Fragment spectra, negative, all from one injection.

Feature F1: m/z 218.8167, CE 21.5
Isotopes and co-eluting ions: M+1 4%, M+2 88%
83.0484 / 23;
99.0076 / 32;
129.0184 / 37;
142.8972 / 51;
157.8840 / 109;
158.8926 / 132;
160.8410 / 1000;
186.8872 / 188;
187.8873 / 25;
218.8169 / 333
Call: Reads as inorganic or metal-containing ion. Confidence 0.80. Retention time: 30.3 min.

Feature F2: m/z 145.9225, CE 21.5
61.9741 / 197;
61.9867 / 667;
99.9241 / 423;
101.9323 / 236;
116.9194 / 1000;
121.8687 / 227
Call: Reads as inorganic or metal-containing ion. Confidence 0.80. The spectrum may be mixed. Retention time: 30.3 min.

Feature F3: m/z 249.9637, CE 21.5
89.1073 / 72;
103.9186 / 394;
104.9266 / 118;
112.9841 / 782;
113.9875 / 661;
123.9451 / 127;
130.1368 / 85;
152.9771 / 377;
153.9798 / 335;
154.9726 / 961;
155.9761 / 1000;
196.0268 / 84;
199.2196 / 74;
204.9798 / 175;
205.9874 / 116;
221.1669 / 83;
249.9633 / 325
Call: Reads as inorganic or metal-containing ion. Confidence 0.80. The spectrum may be mixed. Retention time: 30.3 min.

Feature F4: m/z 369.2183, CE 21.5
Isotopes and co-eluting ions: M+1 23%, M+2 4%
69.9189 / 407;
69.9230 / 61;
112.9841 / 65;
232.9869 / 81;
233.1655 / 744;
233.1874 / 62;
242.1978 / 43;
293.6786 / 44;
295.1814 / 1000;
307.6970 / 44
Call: Best ion formula, uncertain: C22H29N2O3-. A better scan would help confirm this. Confidence 0.78. Retention time: 30.4 min.
Peak assignments: m/z 295.1814 C19H23N2O- (C3H6O2 lost); m/z 233.1655 C14H21N2O-

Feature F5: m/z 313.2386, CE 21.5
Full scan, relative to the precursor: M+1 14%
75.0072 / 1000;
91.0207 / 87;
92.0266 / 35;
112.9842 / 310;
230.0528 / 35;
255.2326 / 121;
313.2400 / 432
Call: C18H33O4-; most likely C18H34O4 as [M-H]-. No structure assigned. Much of the strong signal is not assigned to this ion. Retention time: 30.3 min.

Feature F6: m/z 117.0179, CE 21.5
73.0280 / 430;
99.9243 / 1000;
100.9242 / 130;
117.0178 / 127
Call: Reads as inorganic or metal-containing ion. Confidence 0.80. The spectrum may be mixed. Retention time: 30.3 min.

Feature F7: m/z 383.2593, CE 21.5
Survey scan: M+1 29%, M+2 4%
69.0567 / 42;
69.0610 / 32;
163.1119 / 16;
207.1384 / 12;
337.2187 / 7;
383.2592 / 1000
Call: The ion is C25H35O3-. A better scan would help confirm this. Retention time: 30.3 min.

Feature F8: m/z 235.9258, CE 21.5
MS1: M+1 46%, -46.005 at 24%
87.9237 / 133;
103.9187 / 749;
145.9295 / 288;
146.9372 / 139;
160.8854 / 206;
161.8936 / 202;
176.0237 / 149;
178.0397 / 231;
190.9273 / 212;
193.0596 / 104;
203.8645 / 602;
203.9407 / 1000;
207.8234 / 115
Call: Reads as inorganic or metal-containing ion. Confidence 0.80. Retention time: 30.2 min.

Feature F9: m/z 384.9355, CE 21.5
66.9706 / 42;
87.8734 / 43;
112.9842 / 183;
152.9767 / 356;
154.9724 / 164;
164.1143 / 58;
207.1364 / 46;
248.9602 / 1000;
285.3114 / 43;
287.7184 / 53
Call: Reads as inorganic or metal-containing ion. Confidence 0.80. The spectrum may be mixed. Retention time: 30.4 min.

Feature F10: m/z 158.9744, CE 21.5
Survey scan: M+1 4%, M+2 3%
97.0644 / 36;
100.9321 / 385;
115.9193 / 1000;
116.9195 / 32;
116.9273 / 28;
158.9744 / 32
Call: Reads as inorganic or metal-containing ion. Confidence 0.80. Retention time: 30.3 min.

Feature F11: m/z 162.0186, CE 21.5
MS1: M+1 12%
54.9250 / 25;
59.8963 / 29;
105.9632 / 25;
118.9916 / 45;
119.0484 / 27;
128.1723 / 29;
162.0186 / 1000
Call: Reads as inorganic or metal-containing ion. A better scan would help confirm this. Confidence 0.78. Retention time: 30.3 min.

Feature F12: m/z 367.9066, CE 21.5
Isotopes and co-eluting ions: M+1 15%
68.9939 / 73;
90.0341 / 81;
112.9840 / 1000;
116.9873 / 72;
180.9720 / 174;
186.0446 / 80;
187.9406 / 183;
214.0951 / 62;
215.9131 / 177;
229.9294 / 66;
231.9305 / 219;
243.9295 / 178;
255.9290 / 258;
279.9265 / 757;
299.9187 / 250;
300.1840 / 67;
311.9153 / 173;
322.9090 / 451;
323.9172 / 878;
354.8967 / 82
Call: Reads as inorganic or metal-containing ion. Confidence 0.80. Retention time: 30.3 min.

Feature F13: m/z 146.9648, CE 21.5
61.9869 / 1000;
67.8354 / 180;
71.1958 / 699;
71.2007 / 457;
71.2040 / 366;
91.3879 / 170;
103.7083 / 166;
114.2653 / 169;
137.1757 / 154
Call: Reads as inorganic or metal-containing ion. A better scan would help confirm this. Confidence 0.78. Retention time: 30.4 min.

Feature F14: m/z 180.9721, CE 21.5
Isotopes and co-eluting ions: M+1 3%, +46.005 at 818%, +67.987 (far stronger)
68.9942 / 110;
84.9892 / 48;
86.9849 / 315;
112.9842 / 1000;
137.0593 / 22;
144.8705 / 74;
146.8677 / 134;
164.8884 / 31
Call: Reads as inorganic or metal-containing ion. Confidence 0.80. Retention time: 30.2 min.

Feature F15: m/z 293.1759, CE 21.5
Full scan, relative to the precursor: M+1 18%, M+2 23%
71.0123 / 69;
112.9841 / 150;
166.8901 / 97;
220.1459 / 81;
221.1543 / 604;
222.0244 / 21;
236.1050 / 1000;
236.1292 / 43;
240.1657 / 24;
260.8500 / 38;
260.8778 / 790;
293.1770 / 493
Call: C17H25O4-; most likely C17H26O4 as [M-H]-. No structure assigned. A better scan would help confirm this. Confidence 0.86. Retention time: 30.4 min.
Peak assignments: m/z 293.1770 C17H25O4- (precursor); m/z 236.1050 C13H16O4-•; m/z 221.1543 C14H21O2- (C3H4O2 lost)

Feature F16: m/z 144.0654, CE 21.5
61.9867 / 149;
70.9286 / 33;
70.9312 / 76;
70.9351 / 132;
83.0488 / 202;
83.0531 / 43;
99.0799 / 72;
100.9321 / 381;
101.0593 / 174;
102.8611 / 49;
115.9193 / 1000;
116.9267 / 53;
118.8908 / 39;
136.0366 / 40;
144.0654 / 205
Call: Reads as inorganic or metal-containing ion. Confidence 0.80. Retention time: 30.2 min.

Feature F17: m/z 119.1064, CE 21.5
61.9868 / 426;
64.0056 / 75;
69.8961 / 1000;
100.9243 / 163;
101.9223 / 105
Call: Reads as inorganic or metal-containing ion. A better scan would help confirm this. Confidence 0.78. The spectrum may be mixed. Retention time: 30.3 min.

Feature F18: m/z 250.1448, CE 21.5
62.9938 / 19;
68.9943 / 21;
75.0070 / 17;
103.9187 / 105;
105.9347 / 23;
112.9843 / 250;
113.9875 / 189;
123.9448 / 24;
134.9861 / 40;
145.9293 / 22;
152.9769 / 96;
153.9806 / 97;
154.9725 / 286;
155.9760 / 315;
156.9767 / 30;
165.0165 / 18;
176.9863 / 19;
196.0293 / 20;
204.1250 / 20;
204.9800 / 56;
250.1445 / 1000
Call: Reads as inorganic or metal-containing ion. Confidence 0.80. The spectrum may be mixed. Retention time: 30.4 min.

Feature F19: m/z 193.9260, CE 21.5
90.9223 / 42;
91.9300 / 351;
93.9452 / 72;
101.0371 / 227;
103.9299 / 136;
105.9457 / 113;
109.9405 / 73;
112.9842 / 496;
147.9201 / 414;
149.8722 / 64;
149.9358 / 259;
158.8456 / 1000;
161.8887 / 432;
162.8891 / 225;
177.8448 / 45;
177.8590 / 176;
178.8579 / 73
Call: Reads as inorganic or metal-containing ion. Confidence 0.80. The spectrum may be mixed. Retention time: 30.4 min.

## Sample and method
Organism: Solanum lycopersicum
MS platform: Thermo Q Exactive Plus Orbitrap
Preparation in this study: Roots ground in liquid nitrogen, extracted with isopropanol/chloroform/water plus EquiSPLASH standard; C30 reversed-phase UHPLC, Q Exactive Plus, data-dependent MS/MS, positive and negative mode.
Treatment: hypoxia (48 h waterlogging)
Extract: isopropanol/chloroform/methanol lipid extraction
Material: roots
Method: C30 reversed phase, negative mode
Strain: Moneymaker
Project: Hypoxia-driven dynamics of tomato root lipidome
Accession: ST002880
